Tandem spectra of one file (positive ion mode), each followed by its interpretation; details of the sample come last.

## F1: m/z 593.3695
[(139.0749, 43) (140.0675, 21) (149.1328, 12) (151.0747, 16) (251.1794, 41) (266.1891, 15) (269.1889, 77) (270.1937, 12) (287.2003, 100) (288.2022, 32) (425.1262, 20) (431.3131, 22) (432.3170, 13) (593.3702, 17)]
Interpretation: Likely formula C33H52O9 ([M+H]+, ion C33H53O9+). Likely class: Steroids and steroid derivatives. Confidence 0.80. RT 4.3 min.
Assigned peaks: 593.3702: C33H53O9+ (precursor); 431.3131: C27H43O4+; 287.2003: C19H27O2+; 269.1889: C19H25O+; 251.1794: C19H23+; 151.0747: C9H11O2+; 149.1328: C11H17+; 139.0749: C8H11O2+

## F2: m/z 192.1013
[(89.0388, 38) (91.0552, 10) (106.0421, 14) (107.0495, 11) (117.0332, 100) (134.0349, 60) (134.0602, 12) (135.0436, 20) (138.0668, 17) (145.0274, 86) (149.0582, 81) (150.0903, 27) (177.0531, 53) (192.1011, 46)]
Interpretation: Ion formula probably C11H14NO2+. Confidence 0.82. RT 2.9 min.
Assigned peaks: 192.1011: C11H14NO2+ (precursor); 150.0903: C9H12NO+; 138.0668: C8H10O2+•; 135.0436: C8H7O2+; 134.0602: C8H8NO+; 134.0349: C8H6O2+•; 117.0332: C8H5O+; 107.0495: C7H7O+; 106.0421: C7H6O+•; 89.0388: C7H5+

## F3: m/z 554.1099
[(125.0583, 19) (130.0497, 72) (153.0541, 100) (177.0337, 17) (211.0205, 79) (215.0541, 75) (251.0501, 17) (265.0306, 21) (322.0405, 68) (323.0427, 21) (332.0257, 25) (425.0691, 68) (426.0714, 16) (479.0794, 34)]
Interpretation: Mass differences fit C2H5NO2 to 479.0794, C5H7NO3 to 425.0691. Fragments with one fitting formula: 130.0497 C5H8NO3+. No confident formula. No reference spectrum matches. RT 1.5 min.

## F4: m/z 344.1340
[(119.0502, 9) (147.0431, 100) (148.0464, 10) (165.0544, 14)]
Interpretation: Tentatively Coumaroyl Hexoside, O=C(C=Cc1ccc(O)cc1)OC1OC(CO)C(O)C(O)C1O or a related isomer (C15H18O8, [M+NH4]+). Likely class: Cinnamic acids and derivatives. Confidence 0.56. RT 2.6 min.
Assigned peaks: 165.0544: C9H9O3+; 147.0431: C9H7O2+
Ranked candidates for C15H18O8 [M+NH4]+: Coumaroyl Hexoside, O=C(C=Cc1ccc(O)cc1)OC1OC(CO)C(O)C(O)C1O: 56%; O=C(C=Cc1ccccc1O)OC1OC(CO)C(O)C(O)C1O: 5%; O=C(C=Cc1ccc(O)cc1)OCC1OC(O)C(O)C(O)C1O: 4%; O=C(O)C=Cc1ccc(OC2OC(CO)C(O)C(O)C2O)cc1: 4%; not listed: 31%

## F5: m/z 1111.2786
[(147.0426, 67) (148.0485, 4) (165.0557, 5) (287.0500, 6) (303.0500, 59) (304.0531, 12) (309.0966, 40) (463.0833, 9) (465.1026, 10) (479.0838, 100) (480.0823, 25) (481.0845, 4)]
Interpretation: The ion is C48H55O30+. A better scan would help confirm this. Confidence 0.95. RT 3.5 min.
Assigned peaks: 480.0823: C28H16O8+•; 465.1026: C21H21O12+; 463.0833: C21H19O12+; 309.0966: C15H17O7+; 303.0500: C15H11O7+

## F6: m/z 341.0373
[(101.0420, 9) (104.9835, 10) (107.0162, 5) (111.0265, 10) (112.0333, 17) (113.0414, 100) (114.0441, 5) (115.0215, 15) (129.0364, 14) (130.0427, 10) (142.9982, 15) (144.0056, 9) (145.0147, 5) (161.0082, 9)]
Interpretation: Tentative formulas, best first: C12H13N4O4S2+ (score 0.16, explains 86%). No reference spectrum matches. RT 6.0 min.

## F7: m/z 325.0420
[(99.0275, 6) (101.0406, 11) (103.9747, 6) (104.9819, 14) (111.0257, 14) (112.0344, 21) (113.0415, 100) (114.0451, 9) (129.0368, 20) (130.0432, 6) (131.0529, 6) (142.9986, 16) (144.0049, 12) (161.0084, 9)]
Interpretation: Tentative formulas, best first: C12H13N4O3S2+ (score 0.54, explains 85%). If right, neutral C12H12N4O3S2, [M+H]+. If C12H13N4O3S2+: fragments: 142.9986 C6H7S2+, 130.0432 C4H8N3S+, 129.0368 C6H9OS+, 113.0415 C6H9S+, 111.0257 C6H7S+, 104.9819 C3H5S2+. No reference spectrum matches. RT 5.6 min.

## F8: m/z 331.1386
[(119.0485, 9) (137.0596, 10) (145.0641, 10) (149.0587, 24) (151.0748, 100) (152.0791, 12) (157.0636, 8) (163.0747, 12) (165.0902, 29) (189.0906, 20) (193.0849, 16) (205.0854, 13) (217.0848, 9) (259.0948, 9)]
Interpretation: Tentatively COc1cc(CCO)ccc1OC1OC(CO)C(O)C(O)C1O or a related isomer (C15H22O8, [M+H]+). Confidence 0.62. RT 1.2 min.
Assigned peaks: 259.0948: C15H15O4+; 217.0848: C13H13O3+; 205.0854: C12H13O3+; 193.0849: C11H13O3+; 189.0906: C12H13O2+; 165.0902: C10H13O2+; 163.0747: C10H11O2+; 157.0636: C11H9O+; 151.0748: C9H11O2+; 149.0587: C9H9O2+; 145.0641: C10H9O+; 137.0596: C8H9O2+; 119.0485: C8H7O+

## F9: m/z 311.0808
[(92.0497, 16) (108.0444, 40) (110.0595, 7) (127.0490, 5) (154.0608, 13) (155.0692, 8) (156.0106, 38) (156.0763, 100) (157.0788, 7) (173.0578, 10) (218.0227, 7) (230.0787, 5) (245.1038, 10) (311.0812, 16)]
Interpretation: [M+H]+ of C12H14N4O4S, probably Sulfadimethoxine, COc1cc(NS(=O)(=O)c2ccc(N)cc2)nc(OC)n1. Confidence 0.79. RT 4.4 min.
Assigned peaks: 311.0812: C12H15N4O4S+ (precursor); 245.1038: C12H13N4O2+; 218.0227: C6H8N3O4S+ (*S(=O)(=O)Nc1cc(OC)nc(OC)n1); 173.0578: C9H7N3O+•; 156.0763: C6H10N3O2+ (*Nc1cc(OC)nc(OC)n1); 156.0106: C6H6NO2S+ (*S(=O)(=O)c1ccc(N)cc1); 155.0692: C8H11O3+; 154.0608: C6H8N3O2+ (*Nc1cc(OC)nc(OC)n1); 127.0490: C5H7N2O2+; 110.0595: C6H8NO+; 108.0444: C6H6NO+; 92.0497: C6H6N+ (*c1ccc(N)cc1)
Ranked candidates for C12H14N4O4S [M+H]+: Sulfadimethoxine, COc1cc(NS(=O)(=O)c2ccc(N)cc2)nc(OC)n1: 79%; sulphamoprine, COc1cc(OC)nc(NS(=O)(=O)c2ccc(N)cc2)n1: 9%; Sulfadoxine, COc1ncnc(NS(=O)(=O)c2ccc(N)cc2)c1OC: 5%; not listed: 7%

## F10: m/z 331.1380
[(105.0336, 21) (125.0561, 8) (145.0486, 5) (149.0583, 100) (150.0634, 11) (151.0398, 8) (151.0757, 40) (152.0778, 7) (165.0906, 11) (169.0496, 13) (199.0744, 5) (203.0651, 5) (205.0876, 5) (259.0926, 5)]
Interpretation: The ion is C15H23O8+. A better scan would help confirm this. RT 1.1 min.

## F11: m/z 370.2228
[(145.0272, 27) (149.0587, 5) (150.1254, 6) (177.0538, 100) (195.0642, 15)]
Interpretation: Tentative formulas, best first: C19H32NO6+ (score 0.55, explains 75%). If C19H32NO6+: assigned ions: 195.0642 C10H11O4+, 177.0538 C10H9O3+, 149.0587 C9H9O2+, 145.0272 C9H5O2+. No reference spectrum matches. RT 3.1 min.

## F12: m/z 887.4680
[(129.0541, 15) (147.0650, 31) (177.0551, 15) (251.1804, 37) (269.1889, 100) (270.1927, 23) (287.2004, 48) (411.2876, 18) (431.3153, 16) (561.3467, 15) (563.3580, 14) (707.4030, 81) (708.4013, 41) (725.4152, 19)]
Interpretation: Likely formula C44H70O18 ([M+H]+, ion C44H71O18+). Confidence 0.88. RT 4.6 min.
Assigned peaks: 563.3580: C32H51O8+; 561.3467: C25H53O13+; 431.3153: C27H43O4+; 411.2876: C27H39O3+; 287.2004: C19H27O2+; 269.1889: C19H25O+; 251.1804: C19H23+; 177.0551: C10H9O3+; 147.0650: C6H11O4+; 129.0541: C6H9O3+

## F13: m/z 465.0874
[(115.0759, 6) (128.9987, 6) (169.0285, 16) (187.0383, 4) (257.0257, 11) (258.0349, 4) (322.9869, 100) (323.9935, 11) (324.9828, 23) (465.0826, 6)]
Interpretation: Fragments with one fitting formula: 115.0759 C6H11O2+. No confident formula. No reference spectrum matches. RT 6.3 min.

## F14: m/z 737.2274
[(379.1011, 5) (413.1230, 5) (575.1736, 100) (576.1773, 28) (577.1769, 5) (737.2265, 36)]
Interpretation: Likely formula C32H42O18 ([M+Na]+, ion C32H42NaO18+). Confidence 0.81. RT 3.1 min.

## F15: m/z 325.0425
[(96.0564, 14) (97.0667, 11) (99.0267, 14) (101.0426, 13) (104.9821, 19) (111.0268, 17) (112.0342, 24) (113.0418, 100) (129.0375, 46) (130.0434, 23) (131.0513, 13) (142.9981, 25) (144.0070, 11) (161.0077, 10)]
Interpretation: Fragments with one fitting formula: 142.9981 C5H3O5+. Tentative formulas, best first: C12H13N4O3S2+ (score 0.13, explains 96%). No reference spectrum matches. RT 5.2 min.

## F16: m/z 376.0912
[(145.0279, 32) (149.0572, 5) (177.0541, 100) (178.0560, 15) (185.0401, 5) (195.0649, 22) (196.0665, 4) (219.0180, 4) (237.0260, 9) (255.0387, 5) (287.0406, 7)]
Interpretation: Tentative formulas, best first: C15H17F3N3O3S+ (score 0.63, explains 100%). If right, neutral C15H16F3N3O3S, [M+H]+. If C15H17F3N3O3S+: peaks explained: 237.0260 C11H4F3N2O+, 219.0180 C8H6F3N2S+, 195.0649 C8H13F2OS+, 149.0572 C7H8F3+, 145.0279 C9H5O2+. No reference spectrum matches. RT 3.0 min.

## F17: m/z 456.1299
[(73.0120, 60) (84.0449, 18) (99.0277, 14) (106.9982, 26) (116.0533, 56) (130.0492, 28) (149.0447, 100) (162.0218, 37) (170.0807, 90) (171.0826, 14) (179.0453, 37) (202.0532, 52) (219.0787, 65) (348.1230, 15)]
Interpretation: Ion formula probably C16H30N3O6S3+. Confidence 0.69. RT 4.6 min.
Assigned peaks: 202.0532: C8H12NO3S+; 179.0453: C8H7N2O3+; 170.0807: C8H12NO3+; 162.0218: C5H8NO3S+; 130.0492: C5H8NO3+; 116.0533: C5H10NS+; 84.0449: C4H6NO+

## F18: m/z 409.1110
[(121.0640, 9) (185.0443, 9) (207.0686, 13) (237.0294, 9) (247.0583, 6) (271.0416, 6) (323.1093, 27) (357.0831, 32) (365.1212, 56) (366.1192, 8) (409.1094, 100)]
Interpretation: Mass differences fit CO2 to 365.1212, C3H2O3 to 323.1093. No confident formula. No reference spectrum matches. RT 3.2 min.

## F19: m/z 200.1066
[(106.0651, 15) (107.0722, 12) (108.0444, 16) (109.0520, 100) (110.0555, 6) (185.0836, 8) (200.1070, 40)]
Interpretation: Tentatively 3-(4-methylanilino)phenol, Cc1ccc(Nc2cccc(O)c2)cc1 or a related isomer (C13H13NO, [M+H]+). Confidence 0.50. RT 5.6 min.
Assigned peaks: 200.1070: C13H14NO+ (precursor); 109.0520: C6H7NO+•; 108.0444: C6H6NO+; 107.0722: C7H9N+•; 106.0651: C7H8N+

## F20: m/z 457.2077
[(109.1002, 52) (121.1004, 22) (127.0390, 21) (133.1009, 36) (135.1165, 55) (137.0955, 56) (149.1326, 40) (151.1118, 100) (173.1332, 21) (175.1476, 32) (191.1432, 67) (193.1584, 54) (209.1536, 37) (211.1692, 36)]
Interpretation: Ion formula probably C22H33O10+. Confidence 0.66. RT 4.3 min.
Assigned peaks: 211.1692: C13H23O2+; 209.1536: C13H21O2+; 193.1584: C13H21O+; 191.1432: C13H19O+; 175.1476: C13H19+; 173.1332: C13H17+; 151.1118: C10H15O+; 149.1326: C11H17+; 137.0955: C9H13O+; 135.1165: C10H15+; 133.1009: C10H13+; 127.0390: C6H7O3+; 121.1004: C9H13+; 109.1002: C8H13+
Ranked candidates for C22H32O10 [M+H]+: CC1=CC(=O)CC(C)(C)C1C=CC(C)OC1OC(COC(=O)CC(=O)O)C(O)C(O)C1O (in silico): 18%; not listed: 82%

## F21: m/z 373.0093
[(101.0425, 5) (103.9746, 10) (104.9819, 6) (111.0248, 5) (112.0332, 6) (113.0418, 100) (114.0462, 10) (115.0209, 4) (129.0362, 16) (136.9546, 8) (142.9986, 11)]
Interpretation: Tentative formulas, best first: C14H10N2NaO7S+ (score 0.12, explains 86%). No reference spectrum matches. RT 6.5 min.

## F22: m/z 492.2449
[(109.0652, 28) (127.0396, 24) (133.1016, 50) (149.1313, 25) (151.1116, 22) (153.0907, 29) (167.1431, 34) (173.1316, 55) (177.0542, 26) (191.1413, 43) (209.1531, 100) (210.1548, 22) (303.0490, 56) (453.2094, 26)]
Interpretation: Likely formula C22H34O11 ([M+NH4]+, ion C22H38NO11+). Confidence 0.78. RT 3.6 min.
Assigned peaks: 209.1531: C13H21O2+; 177.0542: C10H9O3+; 173.1316: C13H17+; 167.1431: C11H19O+; 153.0907: C9H13O2+; 151.1116: C10H15O+; 149.1313: C11H17+; 133.1016: C10H13+; 127.0396: C6H7O3+; 109.0652: C7H9O+

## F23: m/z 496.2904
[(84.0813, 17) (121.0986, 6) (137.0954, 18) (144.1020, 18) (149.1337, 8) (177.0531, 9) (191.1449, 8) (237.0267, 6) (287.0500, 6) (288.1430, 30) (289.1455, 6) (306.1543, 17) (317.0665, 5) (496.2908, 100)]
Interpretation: Fragments with one fitting formula: 144.1020 C7H14NO2+, 84.0813 C5H10N+. Often a marker: 84.0813 (lysine or pipecolate immonium); isomers are possible. No confident formula. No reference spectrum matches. RT 4.1 min.

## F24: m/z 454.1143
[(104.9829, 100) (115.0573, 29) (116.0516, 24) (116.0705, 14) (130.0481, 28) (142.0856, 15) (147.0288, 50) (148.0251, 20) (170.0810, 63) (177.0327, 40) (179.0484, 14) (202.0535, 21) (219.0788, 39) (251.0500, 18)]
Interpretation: Fragments with one fitting formula: 116.0705 C5H10NO2+. Tentative formulas, best first: C18H25NNaO9S+ (score 0.09, explains 88%). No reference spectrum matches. RT 4.5 min.

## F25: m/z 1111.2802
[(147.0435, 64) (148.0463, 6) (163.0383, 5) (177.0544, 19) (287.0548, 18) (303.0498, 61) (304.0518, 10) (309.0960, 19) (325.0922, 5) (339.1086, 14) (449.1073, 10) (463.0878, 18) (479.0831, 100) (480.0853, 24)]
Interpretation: The ion is C48H55O30+. A better scan would help confirm this. Confidence 0.95. RT 3.6 min.
Assigned peaks: 463.0878: C21H19O12+; 449.1073: C21H21O11+; 339.1086: C16H19O8+; 325.0922: C15H17O8+; 309.0960: C15H17O7+; 303.0498: C15H11O7+; 287.0548: C15H11O6+; 177.0544: C10H9O3+; 163.0383: C9H7O3+; 147.0435: C9H7O2+

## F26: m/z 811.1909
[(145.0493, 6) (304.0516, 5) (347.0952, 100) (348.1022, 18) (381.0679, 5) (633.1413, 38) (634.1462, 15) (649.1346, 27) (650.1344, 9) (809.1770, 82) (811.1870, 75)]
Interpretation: Ion formula probably C33H40NaO22+. Confidence 0.55. RT 2.8 min.
Assigned peaks: 811.1870: C33H40NaO22+ (precursor); 649.1346: C27H30NaO17+; 145.0493: C6H9O4+
Ranked candidates for C33H40O22 [M+Na]+: O=c1c(OC2OC(CO)C(O)C(O)C2OC2OC(CO)C(O)C(O)C2O)c(-c2ccc(O)c(O)c2)oc2cc(OC3OC(CO)C(O)C(O)C3O)cc(O)c12: 13%; O=c1c(OC2OC(CO)C(OC3OC(CO)C(O)C(O)C3O)C(O)C2O)c(-c2ccc(O)c(O)c2)oc2cc(OC3OC(CO)C(O)C(O)C3O)cc(O)c12: 5%; CC1OC(Oc2c(-c3cc(O)c(O)c(O)c3)oc3cc(O)cc(O)c3c2=O)C(O)C(OC2OC(CO)C(OC3OC(CO)C(O)C(O)C3O)C(O)C2O)C1O: 4%; CC1OC(Oc2c(-c3cc(O)c(O)c(O)c3)oc3cc(O)cc(O)c3c2=O)C(OC2OC(CO)C(O)C(OC3OC(CO)C(O)C(O)C3O)C2O)C(O)C1O: 3%; not listed: 75%

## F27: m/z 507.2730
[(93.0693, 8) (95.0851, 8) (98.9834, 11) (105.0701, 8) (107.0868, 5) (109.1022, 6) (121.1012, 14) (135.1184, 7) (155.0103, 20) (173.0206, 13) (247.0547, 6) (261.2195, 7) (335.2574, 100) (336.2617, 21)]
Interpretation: Probably LPG 18:3, C24H43O9P, as [M+H]+. Confidence 0.75. RT 6.6 min.
Assigned peaks: 335.2574: C21H35O3+; 261.2195: C18H29O+; 173.0206: C3H10O6P+; 155.0103: C3H8O5P+; 121.1012: C9H13+; 105.0701: C8H9+; 98.9834: H4O4P+; 95.0851: C7H11+; 93.0693: C7H9+

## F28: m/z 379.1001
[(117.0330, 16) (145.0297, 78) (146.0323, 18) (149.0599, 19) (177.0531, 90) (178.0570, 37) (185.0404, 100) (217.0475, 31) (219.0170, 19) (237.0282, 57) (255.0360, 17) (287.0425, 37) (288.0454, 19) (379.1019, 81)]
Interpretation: The ion is C16H20NaO9+. RT 3.0 min.

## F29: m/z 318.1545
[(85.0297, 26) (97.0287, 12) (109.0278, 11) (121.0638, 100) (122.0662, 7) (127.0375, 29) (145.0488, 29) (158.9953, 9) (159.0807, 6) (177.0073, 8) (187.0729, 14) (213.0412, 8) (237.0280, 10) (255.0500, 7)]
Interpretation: Ion formula probably C14H24NO7+. This spectrum alone may not be enough to confirm it. Confidence 0.65. RT 1.3 min.
Assigned peaks: 159.0807: C11H11O+; 145.0488: C6H9O4+; 121.0638: C8H9O+; 109.0278: C6H5O2+; 97.0287: C5H5O2+
Ranked candidates for C14H20O7 [M+NH4]+: Salidroside, OCC1OC(OCCc2ccc(O)cc2)C(O)C(O)C1O: 14%; OCCc1ccc(OC2OC(CO)C(O)C(O)C2O)cc1: 6%; not listed: 80%

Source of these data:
Source given for the study: food metagenome
Instrument: maXis
Material: food
Method: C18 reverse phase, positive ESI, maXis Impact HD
Dataset: GFOP - Food - Plate1-26;28
Keywords: Food, Global FoodOmics, GFOP, Beverage
